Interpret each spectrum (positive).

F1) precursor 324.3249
284.2950|100 C18H38NO+ (loss of C3H4)
285.2961|12
284.2572|11
199.1501|8
95.0815|7
283.8553|7
305.7518|7
247.2483|6
98.0953|5 C6H12N+
287.1075|5
163.1472|4 C12H19+
284.7007|4
255.1208|4
266.2870|4
135.1169|4
194.1486|3
322.2668|3
267.1157|3
Interpretation: Ion formula probably C21H42NO+. This scan alone may not settle the call. Estimated probability 0.81. RT 504 s.

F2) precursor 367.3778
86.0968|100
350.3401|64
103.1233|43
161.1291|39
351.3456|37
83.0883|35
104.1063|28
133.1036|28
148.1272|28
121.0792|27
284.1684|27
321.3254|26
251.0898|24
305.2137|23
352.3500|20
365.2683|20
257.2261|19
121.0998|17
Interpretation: Fragments with one fitting formula: 104.1063 C5H14NO+, 103.1233 C5H15N2+, 86.0968 C5H12N+. Commonly read as 104.1063 (choline), 86.0968 (leucine or isoleucine immonium), though other structures fit. RT 434 s.

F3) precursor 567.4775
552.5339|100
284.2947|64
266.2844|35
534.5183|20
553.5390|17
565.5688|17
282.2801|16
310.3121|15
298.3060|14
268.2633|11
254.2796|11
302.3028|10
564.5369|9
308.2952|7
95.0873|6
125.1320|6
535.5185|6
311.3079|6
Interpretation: Fragments with one fitting formula: 125.1320 C9H17+. RT 579 s.

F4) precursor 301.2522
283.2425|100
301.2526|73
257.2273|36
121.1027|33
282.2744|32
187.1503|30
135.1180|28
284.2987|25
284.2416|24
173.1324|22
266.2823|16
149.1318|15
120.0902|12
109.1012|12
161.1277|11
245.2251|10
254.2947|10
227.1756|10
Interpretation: Composition C21H33O+; not identified further. RT 363 s.

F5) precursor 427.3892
409.3769|100 C25H49N2O2+ (loss of H2O)
145.1326|89 C7H17N2O+
427.3859|27 precursor
128.1056|23
410.3780|21
86.0960|17 C5H12N+
425.3073|15
325.1970|14
409.2720|14
175.1466|12
247.2087|12
189.1762|12
151.0752|12 C9H11O2+
85.1018|12 C6H13+
350.3425|12 C23H44NO+ (loss of C2H7NO2)
173.1449|10
245.2279|10
220.1112|9
Interpretation: Ion C25H51N2O3+, likely [M+H]+ of C25H50N2O3; structure open. Estimated probability 0.81. RT 355 s.
Structure candidates for C25H50N2O3 [M+H]+, most likely first: CCCCCCCCCCCCCCCC(O)CC(=O)NCCCCCNC(C)=O (in silico), p=11% | something else, p=89%

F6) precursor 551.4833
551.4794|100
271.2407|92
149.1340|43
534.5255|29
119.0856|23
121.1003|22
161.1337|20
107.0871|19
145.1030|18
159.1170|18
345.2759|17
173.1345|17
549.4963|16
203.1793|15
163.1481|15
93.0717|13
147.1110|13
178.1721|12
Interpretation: Fragments with one fitting formula: 163.1481 C12H19+, 159.1170 C12H15+, 121.1003 C9H13+, 119.0856 C9H11+. RT 595 s.

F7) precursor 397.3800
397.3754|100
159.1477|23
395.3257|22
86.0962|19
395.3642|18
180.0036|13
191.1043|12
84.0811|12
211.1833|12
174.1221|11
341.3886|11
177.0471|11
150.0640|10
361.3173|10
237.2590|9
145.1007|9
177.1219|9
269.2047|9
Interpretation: Fragments with one fitting formula: 145.1007 C11H13+, 86.0962 C5H12N+, 84.0811 C5H10N+. Commonly read as 86.0962 (leucine or isoleucine immonium), 84.0811 (lysine or pipecolate immonium), though other structures fit. RT 426 s.

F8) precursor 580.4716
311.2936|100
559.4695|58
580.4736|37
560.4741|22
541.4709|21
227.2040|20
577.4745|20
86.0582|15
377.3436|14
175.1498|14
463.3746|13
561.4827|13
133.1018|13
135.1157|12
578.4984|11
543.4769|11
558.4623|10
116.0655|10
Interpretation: Fragments with one fitting formula: 135.1157 C10H15+. RT 512 s.

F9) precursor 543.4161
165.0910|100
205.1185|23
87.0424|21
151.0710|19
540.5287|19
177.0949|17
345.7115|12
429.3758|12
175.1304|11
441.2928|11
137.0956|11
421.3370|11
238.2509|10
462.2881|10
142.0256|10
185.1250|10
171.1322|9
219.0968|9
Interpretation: Fragments with one fitting formula: 137.0956 C9H13O+. RT 561 s.

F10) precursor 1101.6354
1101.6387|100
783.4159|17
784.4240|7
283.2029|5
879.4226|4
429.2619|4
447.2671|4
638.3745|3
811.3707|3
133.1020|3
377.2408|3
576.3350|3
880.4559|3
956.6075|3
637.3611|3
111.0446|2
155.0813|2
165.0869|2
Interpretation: Fragments with one fitting formula: 155.0813 C7H11N2O2+, 111.0446 C6H7O2+. RT 350 s.

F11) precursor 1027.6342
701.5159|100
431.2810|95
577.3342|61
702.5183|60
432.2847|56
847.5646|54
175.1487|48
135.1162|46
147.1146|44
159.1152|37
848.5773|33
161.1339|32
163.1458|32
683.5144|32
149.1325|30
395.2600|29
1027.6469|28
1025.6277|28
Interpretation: Fragments with one fitting formula: 149.1325 C11H17+, 135.1162 C10H15+. RT 393 s.

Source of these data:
Species: Homo sapiens
Instrument: maXis
Preparation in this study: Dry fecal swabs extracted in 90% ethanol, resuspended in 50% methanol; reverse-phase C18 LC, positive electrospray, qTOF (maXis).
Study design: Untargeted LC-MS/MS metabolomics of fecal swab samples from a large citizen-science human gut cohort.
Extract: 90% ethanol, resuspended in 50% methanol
Clinical group: healthy
Material: feces
Study: AmericanGut3K dataset
